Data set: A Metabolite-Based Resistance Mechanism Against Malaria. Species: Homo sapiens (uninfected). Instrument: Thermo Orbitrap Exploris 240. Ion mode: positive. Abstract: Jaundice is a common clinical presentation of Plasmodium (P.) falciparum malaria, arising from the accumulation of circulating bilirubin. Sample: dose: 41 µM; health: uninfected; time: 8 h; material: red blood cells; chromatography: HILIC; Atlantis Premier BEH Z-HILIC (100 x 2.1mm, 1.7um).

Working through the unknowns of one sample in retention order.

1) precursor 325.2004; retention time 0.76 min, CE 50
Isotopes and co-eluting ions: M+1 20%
1) m/z=56.929 int=12
2) m/z=57.070 int=25 ann=C4H9+
3) m/z=111.044 int=20 ann=C6H7O2+
4) m/z=119.961 int=14
5) m/z=153.055 int=13 ann=C8H9O3+
6) m/z=154.029 int=12
7) m/z=209.117 int=100 ann=C12H17O3+
8) m/z=222.262 int=11
9) m/z=237.113 int=36 ann=C13H17O4+
10) m/z=269.137 int=14 ann=C14H21O5+
-> C18H29O5+; most likely C18H28O5 as [M+H]+. No structure assigned.

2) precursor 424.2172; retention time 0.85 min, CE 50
1) m/z=50.050 int=3
2) m/z=55.054 int=5 ann=C4H7+
3) m/z=57.033 int=3
4) m/z=60.081 int=17
5) m/z=67.054 int=5 ann=C5H7+
6) m/z=69.070 int=8 ann=C5H9+
7) m/z=81.070 int=4 ann=C6H9+
8) m/z=83.086 int=3
9) m/z=85.028 int=100 ann=C4H5O2+
10) m/z=89.060 int=5 ann=C4H9O2+
11) m/z=101.128 int=2
12) m/z=111.044 int=2
13) m/z=144.102 int=4
14) m/z=155.070 int=4 ann=C8H11O3+
15) m/z=173.081 int=5 ann=C8H13O4+
16) m/z=327.357 int=3
-> C18H34NO10+; most likely C18H30O10 as [M+NH4]+. No structure assigned. A better scan would help confirm this. The spectrum may be mixed.
Ranked candidates for C18H30O10 [M+NH4]+: 0.27 O=C(O)CCCCC(=O)OCCOCCOCCOC(=O)CCCCC(=O)O; 0.05 O=C(CCCCC(=O)OCCOC(=O)CCCCC(=O)OCCO)OCCO; 0.03 O=C(O)CCCCC(=O)OCCOCCOC(=O)CCCCC(=O)OCCO (in silico); 0.65 not listed

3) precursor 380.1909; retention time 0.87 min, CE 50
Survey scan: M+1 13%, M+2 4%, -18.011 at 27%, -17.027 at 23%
1) m/z=89.060 int=20 ann=C4H9O2+ (*CCCC(=O)O)
2) m/z=101.060 int=27 ann=C5H9O2+ (*CCCCC(=O)O)
3) m/z=111.044 int=48 ann=C6H7O2+
4) m/z=128.888 int=19
5) m/z=155.071 int=53 ann=C8H11O3+
6) m/z=173.080 int=100 ann=C8H13O4+ (*CCOC(=O)CCCCC(=O)O)
7) m/z=217.107 int=42 ann=C10H17O5+ (*CCOCCOC(=O)CCCCC(=O)O)
-> Likely O=C(O)CCCCC(=O)OCCOCCOC(=O)CCCCC(=O)O (C16H26O9, [M+NH4]+). Class: Carboxylic acids and derivatives.
Ranked candidates for C16H26O9 [M+NH4]+: 0.76 O=C(O)CCCCC(=O)OCCOCCOC(=O)CCCCC(=O)O; 0.24 not listed

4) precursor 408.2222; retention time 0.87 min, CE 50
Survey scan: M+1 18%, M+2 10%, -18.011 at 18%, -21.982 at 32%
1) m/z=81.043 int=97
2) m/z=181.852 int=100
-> Ion formula C18H34NO9+; adduct and structure open. A better scan would help confirm this. Some main peaks are unassigned, so the spectrum may be mixed.

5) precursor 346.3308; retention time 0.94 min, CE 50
1) m/z=67.054 int=22 ann=C5H7+
2) m/z=70.065 int=23 ann=C4H8N+
3) m/z=81.039 int=25
4) m/z=87.034 int=19
5) m/z=88.076 int=23 ann=C4H10NO+
6) m/z=89.060 int=25
7) m/z=102.091 int=39 ann=C5H12NO+
8) m/z=284.295 int=47 ann=C18H38NO+
9) m/z=346.331 int=100 ann=C20H44NO3+ precursor
-> Tentative composition C20H44NO3+. The spectrum may be mixed.
Ranked candidates for C20H43NO3 [M+H]+: 0.46 2-[2-(2-hydroxyethoxy)ethyl-tetradecylamino]ethanol, CCCCCCCCCCCCCCN(CCO)CCOCCO; 0.54 not listed

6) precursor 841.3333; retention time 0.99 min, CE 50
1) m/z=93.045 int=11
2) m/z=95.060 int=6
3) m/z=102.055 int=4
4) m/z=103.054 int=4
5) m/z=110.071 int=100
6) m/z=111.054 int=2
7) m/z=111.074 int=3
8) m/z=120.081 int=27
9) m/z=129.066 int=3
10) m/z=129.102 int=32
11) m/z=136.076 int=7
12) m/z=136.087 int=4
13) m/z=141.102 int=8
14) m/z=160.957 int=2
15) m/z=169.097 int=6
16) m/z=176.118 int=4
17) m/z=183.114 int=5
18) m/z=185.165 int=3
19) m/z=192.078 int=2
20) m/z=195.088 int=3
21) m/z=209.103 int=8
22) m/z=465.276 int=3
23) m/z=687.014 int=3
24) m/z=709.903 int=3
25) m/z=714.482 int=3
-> Low-mass fragments fit 169.097 C8H13N2O2+, 141.102 C7H13N2O+, 136.076 C8H10NO+, 129.102 C6H13N2O+, 120.081 C8H10N+, 110.071 C5H8N3+, 95.060 C5H7N2+, 93.045 C5H5N2+. Possible markers: 120.081 (phenylalanine immonium), 110.071 (histidine immonium). The spectrum may be mixed.

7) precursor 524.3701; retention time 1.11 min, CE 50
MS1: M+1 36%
1) m/z=58.182 int=26
2) m/z=74.779 int=25
3) m/z=86.097 int=58 ann=C5H12N+
4) m/z=104.107 int=67 ann=C5H14NO+
5) m/z=184.073 int=100 ann=C5H15NO4P+
-> Ion formula C26H55NO7P+; adduct and structure open.

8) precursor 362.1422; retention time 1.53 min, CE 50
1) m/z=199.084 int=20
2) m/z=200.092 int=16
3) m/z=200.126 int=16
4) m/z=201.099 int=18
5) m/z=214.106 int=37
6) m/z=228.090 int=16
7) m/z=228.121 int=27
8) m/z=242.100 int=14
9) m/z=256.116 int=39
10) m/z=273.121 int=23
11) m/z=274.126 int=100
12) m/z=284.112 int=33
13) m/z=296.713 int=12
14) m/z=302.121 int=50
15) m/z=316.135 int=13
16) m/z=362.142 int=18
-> Tentative composition C18H21N2O6+. What was isolated is the M+1 isotope of that ion.

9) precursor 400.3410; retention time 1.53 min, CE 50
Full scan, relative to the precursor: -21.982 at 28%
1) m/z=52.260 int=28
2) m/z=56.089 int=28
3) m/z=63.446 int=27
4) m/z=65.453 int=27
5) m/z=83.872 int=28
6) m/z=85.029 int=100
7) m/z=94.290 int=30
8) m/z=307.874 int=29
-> Tentative composition C23H46NO4+. Some main peaks are unassigned, so the spectrum may be mixed.

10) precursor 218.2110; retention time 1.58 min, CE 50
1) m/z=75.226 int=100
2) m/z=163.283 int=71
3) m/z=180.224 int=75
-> Ion formula C12H28NO2+; adduct and structure open. A better scan would help confirm this. Some main peaks are unassigned, so the spectrum may be mixed.

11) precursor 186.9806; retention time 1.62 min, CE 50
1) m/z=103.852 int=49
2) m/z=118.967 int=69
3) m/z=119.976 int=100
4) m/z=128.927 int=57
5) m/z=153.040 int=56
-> Reads as inorganic or metal-containing ion.

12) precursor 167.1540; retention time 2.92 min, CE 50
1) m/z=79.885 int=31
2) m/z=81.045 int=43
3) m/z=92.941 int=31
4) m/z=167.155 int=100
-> Ion formula C10H19N2+; adduct and structure open. The spectrum may be mixed.

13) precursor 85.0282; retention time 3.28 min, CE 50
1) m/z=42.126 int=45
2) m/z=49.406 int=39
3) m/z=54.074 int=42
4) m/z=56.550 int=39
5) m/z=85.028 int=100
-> Tentative composition C4H5O2+. Possibly formed in the source. Some main peaks are unassigned, so the spectrum may be mixed. The spectrum may be mixed.

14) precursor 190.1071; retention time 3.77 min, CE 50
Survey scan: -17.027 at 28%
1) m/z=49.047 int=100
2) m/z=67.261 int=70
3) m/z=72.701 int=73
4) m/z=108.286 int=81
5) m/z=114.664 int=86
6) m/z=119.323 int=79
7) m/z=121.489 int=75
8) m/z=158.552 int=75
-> Ion formula C8H16NO4+; adduct and structure open. A better scan would help confirm this. Some main peaks are unassigned, so the spectrum may be mixed.

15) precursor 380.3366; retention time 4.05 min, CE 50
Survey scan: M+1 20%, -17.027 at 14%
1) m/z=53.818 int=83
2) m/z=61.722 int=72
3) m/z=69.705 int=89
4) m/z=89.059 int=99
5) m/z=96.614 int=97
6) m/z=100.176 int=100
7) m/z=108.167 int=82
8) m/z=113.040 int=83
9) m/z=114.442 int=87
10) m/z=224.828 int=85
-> Tentative composition C20H46NO5+. Some main peaks are unassigned, so the spectrum may be mixed.
